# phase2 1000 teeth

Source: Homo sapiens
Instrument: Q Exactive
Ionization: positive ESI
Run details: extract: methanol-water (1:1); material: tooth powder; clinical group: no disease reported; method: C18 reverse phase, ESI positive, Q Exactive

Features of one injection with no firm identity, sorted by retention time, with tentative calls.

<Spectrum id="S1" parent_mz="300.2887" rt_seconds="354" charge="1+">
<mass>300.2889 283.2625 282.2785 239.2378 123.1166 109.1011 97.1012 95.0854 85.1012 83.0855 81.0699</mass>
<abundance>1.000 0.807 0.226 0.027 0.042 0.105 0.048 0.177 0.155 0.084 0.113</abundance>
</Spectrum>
[M+H]+ of C18H37NO2; probably Palmitoylethanolamide, CCCCCCCCCCCCCCCC(=O)NCCO or a near isomer.
Structure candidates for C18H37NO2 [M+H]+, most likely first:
Palmitoylethanolamide, CCCCCCCCCCCCCCCC(=O)NCCO: 76%
2-aminoethyl hexadecanoate, CCCCCCCCCCCCCCCC(=O)OCCN: 4%
other: 20%
Peak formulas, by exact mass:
300.2889 = C18H38NO2+ (precursor)
283.2625 = C18H35O2+ loss of NH3
282.2785 = C18H36NO+ loss of H2O
123.1166 = C9H15+ loss of C9H23NO2
109.1011 = C8H13+ loss of C10H25NO2
97.1012 = C7H13+
95.0854 = C7H11+
85.1012 = C6H13+
83.0855 = C6H11+
81.0699 = C6H9+

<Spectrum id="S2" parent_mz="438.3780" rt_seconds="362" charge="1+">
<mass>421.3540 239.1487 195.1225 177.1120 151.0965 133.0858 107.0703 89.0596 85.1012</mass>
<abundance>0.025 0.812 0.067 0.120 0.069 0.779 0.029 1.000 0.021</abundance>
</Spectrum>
Likely formula C23H48O6 ([M+NH4]+, ion C23H52NO6+). Likely class: Organooxygen compounds.
Structure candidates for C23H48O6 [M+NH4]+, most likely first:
2-[2-[2-[2-(2-tridecoxyethoxy)ethoxy]ethoxy]ethoxy]ethanol, CCCCCCCCCCCCCOCCOCCOCCOCCOCCO: 20%
CCCCCCCCCCCC(C)OCCOCCOCCOCCOCCO (in silico): 11%
other: 69%
Peak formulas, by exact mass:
239.1487 = C10H23O6+ loss of C13H29N
195.1225 = C8H19O5+
151.0965 = C6H15O4+

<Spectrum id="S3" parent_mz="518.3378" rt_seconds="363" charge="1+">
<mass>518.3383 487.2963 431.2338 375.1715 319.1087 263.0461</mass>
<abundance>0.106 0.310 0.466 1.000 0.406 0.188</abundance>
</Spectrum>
Neutral losses: CH5N to 487.2963. Ranked ion formulas (unconfirmed): C30H49NO4P+ 0.38.

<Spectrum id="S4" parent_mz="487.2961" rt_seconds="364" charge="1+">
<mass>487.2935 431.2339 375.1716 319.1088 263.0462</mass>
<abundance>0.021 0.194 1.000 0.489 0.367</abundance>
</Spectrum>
Tentatively CC(C)(C)c1cc2c(c(C(C)(C)C)c1)OP(=O)(O)Oc1c(cc(C(C)(C)C)cc1C(C)(C)C)C2 (C29H43O4P, [M+H]+). Likely class: Organic phosphoric acids and derivatives.
Structure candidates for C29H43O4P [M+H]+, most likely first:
CC(C)(C)c1cc2c(c(C(C)(C)C)c1)OP(=O)(O)Oc1c(cc(C(C)(C)C)cc1C(C)(C)C)C2: 54%
CC(C)(C)c1ccc2c(C(C)(C)C)c1Cc1c(C(C)(C)C)ccc(c1C(C)(C)C)OP(=O)(O)O2: 4%
COP1(=O)Oc2c(cc(C(C)(C)C)cc2C(C)(C)C)-c2cc(C(C)(C)C)cc(C(C)(C)C)c2O1: 4%
CC(C)(C)c1cc2c(c(C(C)(C)C)c1)Cc1c(cc(C(C)(C)C)cc1C(C)(C)C)OP(=O)(O)O2: 4%
other: 34%
Peak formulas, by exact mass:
487.2935 = C29H44O4P+ (precursor)
431.2339 = C25H36O4P+ loss of C4H8
375.1716 = C21H28O4P+ loss of C8H16
319.1088 = C17H20O4P+ loss of C12H24
263.0462 = C13H12O4P+

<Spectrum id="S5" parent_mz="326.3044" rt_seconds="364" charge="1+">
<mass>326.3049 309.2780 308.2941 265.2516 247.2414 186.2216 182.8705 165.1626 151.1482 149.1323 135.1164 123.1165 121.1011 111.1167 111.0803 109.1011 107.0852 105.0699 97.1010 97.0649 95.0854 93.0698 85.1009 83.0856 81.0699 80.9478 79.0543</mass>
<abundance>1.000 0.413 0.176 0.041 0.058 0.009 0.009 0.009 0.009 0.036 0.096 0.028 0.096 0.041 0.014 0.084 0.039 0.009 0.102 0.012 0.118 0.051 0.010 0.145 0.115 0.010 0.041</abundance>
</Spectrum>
A weak lead: NAE 18:1, C20H39NO2, [M+H]+.
Peak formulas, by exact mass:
326.3049 = C20H40NO2+ (precursor)
309.2780 = C20H37O2+ loss of NH3
308.2941 = C20H38NO+ loss of H2O
265.2516 = C18H33O+ loss of C2H7NO
247.2414 = C18H31+ loss of C2H9NO2
149.1323 = C11H17+ loss of C9H23NO2
135.1164 = C10H15+ loss of C10H25NO2
123.1165 = C9H15+
121.1011 = C9H13+
111.1167 = C8H15+
109.1011 = C8H13+
107.0852 = C8H11+
97.1010 = C7H13+
95.0854 = C7H11+
93.0698 = C7H9+
83.0856 = C6H11+
81.0699 = C6H9+
79.0543 = C6H7+

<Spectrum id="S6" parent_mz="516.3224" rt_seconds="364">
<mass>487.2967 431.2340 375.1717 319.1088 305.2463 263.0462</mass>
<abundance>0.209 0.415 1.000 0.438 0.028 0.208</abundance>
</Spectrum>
Tentative composition C32H42N3O3+. This scan alone may not settle the call.
Peak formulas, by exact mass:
487.2967 = C31H39N2O3+ loss of CH3N
431.2340 = C27H31N2O3+ loss of C5H11N
375.1717 = C23H23N2O3+ loss of C9H19N
319.1088 = C19H15N2O3+ loss of C13H27N

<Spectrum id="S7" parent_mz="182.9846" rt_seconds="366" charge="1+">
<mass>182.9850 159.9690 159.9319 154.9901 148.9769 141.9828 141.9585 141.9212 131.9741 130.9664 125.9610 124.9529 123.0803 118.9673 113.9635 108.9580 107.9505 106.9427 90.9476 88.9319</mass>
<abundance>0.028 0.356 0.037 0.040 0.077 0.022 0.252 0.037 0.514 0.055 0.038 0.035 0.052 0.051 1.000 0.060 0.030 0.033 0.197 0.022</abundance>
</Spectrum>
Likely inorganic or metal-containing ion.

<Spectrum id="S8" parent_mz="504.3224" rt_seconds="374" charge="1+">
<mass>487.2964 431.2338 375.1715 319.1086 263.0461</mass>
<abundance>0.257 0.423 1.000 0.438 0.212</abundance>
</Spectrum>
Tentatively CC(C)(C)c1cc2c(c(C(C)(C)C)c1)OP(=O)(O)Oc1c(cc(C(C)(C)C)cc1C(C)(C)C)C2 (C29H43O4P, [M+NH4]+).
Structure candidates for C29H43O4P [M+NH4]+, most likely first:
CC(C)(C)c1cc2c(c(C(C)(C)C)c1)OP(=O)(O)Oc1c(cc(C(C)(C)C)cc1C(C)(C)C)C2: 63%
other: 37%
Peak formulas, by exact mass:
487.2964 = C29H44O4P+ loss of NH3
431.2338 = C25H36O4P+ loss of C4H11N
375.1715 = C21H28O4P+ loss of C8H19N
319.1086 = C17H20O4P+ loss of C12H27N
263.0461 = C13H12O4P+

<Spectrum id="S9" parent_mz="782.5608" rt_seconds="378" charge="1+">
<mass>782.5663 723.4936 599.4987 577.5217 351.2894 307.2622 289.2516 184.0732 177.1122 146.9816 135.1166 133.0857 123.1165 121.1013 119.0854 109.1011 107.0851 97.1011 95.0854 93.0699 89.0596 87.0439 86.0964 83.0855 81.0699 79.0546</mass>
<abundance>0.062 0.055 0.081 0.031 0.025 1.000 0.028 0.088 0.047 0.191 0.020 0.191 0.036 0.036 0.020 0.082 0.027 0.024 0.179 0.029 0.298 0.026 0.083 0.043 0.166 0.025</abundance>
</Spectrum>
Likely formula C40H76O13 ([M+NH4]+, ion C40H80NO13+).
Structure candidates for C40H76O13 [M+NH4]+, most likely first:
CCCCCC=CCC=CCCCCCCCC(=O)OCCOCCOCCOCCOCCOCCOCCOCCOCCOCCOCCO (in silico): 20%
other: 80%
Peak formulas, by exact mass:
782.5663 = C40H80NO13+ (precursor)
307.2622 = C20H35O2+
177.1122 = C8H17O4+
133.0857 = C6H13O3+
109.1011 = C8H13+
95.0854 = C7H11+
89.0596 = C4H9O2+
83.0855 = C6H11+
81.0699 = C6H9+

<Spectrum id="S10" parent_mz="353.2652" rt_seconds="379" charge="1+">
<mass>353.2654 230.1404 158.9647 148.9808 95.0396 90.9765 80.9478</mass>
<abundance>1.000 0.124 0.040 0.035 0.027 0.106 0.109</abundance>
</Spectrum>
Ion formula C19H38NaO4+; adduct and structure open. This scan alone may not settle the call.

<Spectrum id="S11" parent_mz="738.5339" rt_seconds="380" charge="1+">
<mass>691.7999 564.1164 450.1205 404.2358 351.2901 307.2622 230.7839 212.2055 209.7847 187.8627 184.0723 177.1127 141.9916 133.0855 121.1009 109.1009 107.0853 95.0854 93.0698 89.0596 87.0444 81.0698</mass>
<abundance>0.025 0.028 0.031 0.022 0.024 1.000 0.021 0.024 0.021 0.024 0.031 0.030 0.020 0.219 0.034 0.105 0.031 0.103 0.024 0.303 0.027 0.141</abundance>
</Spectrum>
[M+NH4]+ of C38H72O12; probably CCCCCC=CCC=CCCCCCCCC(=O)OCCOCCOCCOCCOCCOCCOCCOCCOCCOCCO or a near isomer. Likely class: Fatty Acyls.
Structure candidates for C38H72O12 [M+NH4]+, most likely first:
CCCCCC=CCC=CCCCCCCCC(=O)OCCOCCOCCOCCOCCOCCOCCOCCOCCOCCO: 70%
other: 30%
Peak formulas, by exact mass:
307.2622 = C20H35O2+
133.0855 = C6H13O3+
109.1009 = C8H13+
95.0854 = C7H11+
89.0596 = C4H9O2+
81.0698 = C6H9+

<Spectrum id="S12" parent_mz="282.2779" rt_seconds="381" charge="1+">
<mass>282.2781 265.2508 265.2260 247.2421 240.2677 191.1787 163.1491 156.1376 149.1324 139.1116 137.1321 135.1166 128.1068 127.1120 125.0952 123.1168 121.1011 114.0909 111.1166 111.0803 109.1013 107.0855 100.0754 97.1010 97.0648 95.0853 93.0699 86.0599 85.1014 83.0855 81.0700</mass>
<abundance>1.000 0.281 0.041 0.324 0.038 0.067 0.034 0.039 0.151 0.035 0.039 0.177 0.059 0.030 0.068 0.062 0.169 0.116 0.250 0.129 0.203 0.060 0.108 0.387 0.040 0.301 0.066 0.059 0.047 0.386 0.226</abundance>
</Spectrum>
A weak lead: FA 18:1 amide, C18H35NO, [M+H]+.
Peak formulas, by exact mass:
282.2781 = C18H36NO+ (precursor)
247.2421 = C18H31+ loss of H2O + NH3
240.2677 = C16H34N+ loss of C2H2O
156.1376 = C9H18NO+ loss of C9H18
149.1324 = C11H17+ loss of C7H19NO
139.1116 = C9H15O+ loss of C9H21N
137.1321 = C10H17+ loss of C8H19NO
135.1166 = C10H15+ loss of C8H21NO
128.1068 = C7H14NO+ loss of C11H22
127.1120 = C8H15O+ loss of C10H21N
125.0952 = C8H13O+ loss of C10H23N
123.1168 = C9H15+ loss of C9H21NO
121.1011 = C9H13+ loss of C9H23NO
114.0909 = C6H12NO+ loss of C12H24
111.1166 = C8H15+ loss of C10H21NO
111.0803 = C7H11O+ loss of C11H25N
109.1013 = C8H13+ loss of C10H23NO
107.0855 = C8H11+ loss of C10H25NO
100.0754 = C5H10NO+ loss of C13H26
97.1010 = C7H13+ loss of C11H23NO
97.0648 = C6H9O+ loss of C12H27N
95.0853 = C7H11+ loss of C11H25NO
93.0699 = C7H9+ loss of C11H27NO
86.0599 = C4H8NO+ loss of C14H28
85.1014 = C6H13+ loss of C12H23NO
83.0855 = C6H11+ loss of C12H25NO
81.0700 = C6H9+

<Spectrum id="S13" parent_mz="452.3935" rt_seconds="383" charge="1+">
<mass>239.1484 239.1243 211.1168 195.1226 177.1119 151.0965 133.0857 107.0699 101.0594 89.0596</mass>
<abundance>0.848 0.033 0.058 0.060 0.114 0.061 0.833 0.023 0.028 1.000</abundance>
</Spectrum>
[M+NH4]+ of C24H50O6; probably CCCCCCCCCCCCCCOCCOCCOCCOCCOCCO or a near isomer.
Structure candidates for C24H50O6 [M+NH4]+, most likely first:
CCCCCCCCCCCCCCOCCOCCOCCOCCOCCO: 75%
other: 25%
Peak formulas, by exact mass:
239.1484 = C10H23O6+
211.1168 = C8H19O6+
195.1226 = C8H19O5+
151.0965 = C6H15O4+

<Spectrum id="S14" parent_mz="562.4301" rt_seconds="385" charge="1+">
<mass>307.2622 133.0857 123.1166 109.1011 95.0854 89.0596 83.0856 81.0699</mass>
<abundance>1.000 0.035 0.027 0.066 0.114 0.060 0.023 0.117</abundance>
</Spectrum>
Tentatively CCCCCC=CCC=CCCCCCCCC(=O)OCCOCCOCCOCCOCCOCCO or a related isomer (C30H56O8, [M+NH4]+). Likely class: Fatty Acyls.
Structure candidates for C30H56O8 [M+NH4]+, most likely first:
CCCCCC=CCC=CCCCCCCCC(=O)OCCOCCOCCOCCOCCOCCO: 65%
other: 35%
Peak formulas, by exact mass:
307.2622 = C20H35O2+
109.1011 = C8H13+
95.0854 = C7H11+
81.0699 = C6H9+

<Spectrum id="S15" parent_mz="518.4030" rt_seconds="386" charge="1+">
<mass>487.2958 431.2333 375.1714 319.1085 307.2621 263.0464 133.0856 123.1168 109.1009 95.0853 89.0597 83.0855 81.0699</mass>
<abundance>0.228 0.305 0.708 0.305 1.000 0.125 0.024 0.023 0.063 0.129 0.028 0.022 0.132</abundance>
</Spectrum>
Tentative composition C26H57NNaO7+. Another ion of the same compound would help confirm this. Some main peaks are unassigned, so the spectrum may be mixed.

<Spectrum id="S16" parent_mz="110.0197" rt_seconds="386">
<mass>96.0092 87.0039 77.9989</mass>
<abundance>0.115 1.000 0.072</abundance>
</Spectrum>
Probably not a sample metabolite as such: magnesium adduct ion, MgC2H4N3O+.
